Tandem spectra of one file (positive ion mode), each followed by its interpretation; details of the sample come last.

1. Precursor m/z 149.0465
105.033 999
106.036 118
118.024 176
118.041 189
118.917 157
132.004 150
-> Best ion formula, uncertain: C6H5N4O+. A better scan would help confirm this. (p = 0.60). It comes off at 95 s.

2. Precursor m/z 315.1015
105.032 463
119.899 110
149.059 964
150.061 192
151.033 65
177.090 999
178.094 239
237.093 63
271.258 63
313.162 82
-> Best ion formula, uncertain: C12H28OPS3+. This spectrum alone may not be enough to confirm it. It comes off at 125 s.

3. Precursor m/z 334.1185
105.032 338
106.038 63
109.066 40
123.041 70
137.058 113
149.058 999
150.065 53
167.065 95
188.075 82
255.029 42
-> Best ion formula, uncertain: C19H16N3O3+. (p = 0.68). It comes off at 133 s.

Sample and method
Species: Homo sapiens
MS platform: maXis
Material: skin swab
Project: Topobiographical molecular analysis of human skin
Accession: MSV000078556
